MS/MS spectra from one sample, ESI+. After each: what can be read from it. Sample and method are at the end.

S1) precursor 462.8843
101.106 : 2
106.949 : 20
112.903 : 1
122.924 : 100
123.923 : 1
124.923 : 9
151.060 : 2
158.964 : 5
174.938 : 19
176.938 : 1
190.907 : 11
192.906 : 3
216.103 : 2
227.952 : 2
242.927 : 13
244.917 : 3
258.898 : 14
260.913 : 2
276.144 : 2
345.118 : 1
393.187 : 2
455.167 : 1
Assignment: Likely inorganic or metal-containing ion. Eluted at 1.2 min.

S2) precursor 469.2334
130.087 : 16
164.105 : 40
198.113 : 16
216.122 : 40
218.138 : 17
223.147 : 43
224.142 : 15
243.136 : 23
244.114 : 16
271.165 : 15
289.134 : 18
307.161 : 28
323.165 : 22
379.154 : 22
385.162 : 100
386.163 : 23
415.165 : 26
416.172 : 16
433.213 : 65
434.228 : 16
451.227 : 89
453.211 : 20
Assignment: Ion formula probably C26H33N2O6+. Eluted at 2.4 min.
Peak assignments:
  130.087 C6H12NO2+
  198.113 C10H16NO3+
  216.122 C10H18NO4+
  218.138 C10H20NO4+
  223.147 C17H19+
  224.142 C16H18N+
  244.114 C18H14N+
  271.165 C13H23N2O4+
  289.134 C19H17N2O+
  323.165 C21H23O3+
  379.154 C23H23O5+ (C3H10N2O lost)
  385.162 C22H25O6+ (C4H8N2 lost)
  433.213 C26H29N2O4+ (2 H2O lost)
  451.227 C26H31N2O5+ (H2O lost)

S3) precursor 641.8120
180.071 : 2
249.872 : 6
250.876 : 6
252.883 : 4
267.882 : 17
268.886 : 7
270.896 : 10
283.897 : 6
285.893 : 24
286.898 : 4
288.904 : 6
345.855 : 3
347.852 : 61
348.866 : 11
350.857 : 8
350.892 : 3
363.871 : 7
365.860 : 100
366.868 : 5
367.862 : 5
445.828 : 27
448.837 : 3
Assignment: Likely inorganic or metal-containing ion. Eluted at 4.7 min.

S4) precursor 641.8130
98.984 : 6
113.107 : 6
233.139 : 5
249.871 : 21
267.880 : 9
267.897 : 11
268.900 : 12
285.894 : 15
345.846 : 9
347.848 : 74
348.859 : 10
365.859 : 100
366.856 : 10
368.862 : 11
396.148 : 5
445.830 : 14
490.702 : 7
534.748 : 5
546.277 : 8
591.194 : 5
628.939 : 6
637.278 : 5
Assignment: Likely inorganic or metal-containing ion. A better scan would help confirm this. Eluted at 5.6 min.

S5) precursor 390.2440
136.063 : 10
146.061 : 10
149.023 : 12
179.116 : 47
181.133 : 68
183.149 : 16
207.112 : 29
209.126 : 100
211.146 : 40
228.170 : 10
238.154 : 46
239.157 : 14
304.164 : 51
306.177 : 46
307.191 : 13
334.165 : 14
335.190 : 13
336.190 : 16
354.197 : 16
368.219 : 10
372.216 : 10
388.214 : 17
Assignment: Unassigned. Eluted at 6.2 min.

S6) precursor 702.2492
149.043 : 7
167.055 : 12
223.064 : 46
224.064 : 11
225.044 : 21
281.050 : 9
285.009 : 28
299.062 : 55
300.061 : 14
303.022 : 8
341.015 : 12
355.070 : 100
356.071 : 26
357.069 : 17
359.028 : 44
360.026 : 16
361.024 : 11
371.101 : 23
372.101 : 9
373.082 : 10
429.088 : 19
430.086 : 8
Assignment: Likely siloxane background ion. Eluted at 12.9 min.

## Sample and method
Organism listed for the study: Colostethus panamansis
MS platform: maXis
Study design: Bacterial isolates cultured from the skin of Panamanian rocket frogs were extracted and profiled by LC-MS/MS to map metabolites onto a 3D frog model. Isolates come from dorsal and ventral body regions of four frogs. Controls include an R2A medium blank and pure compounds.
Medium: R2A broth
Extract: ethyl acetate
Setting: ventral skin
Study: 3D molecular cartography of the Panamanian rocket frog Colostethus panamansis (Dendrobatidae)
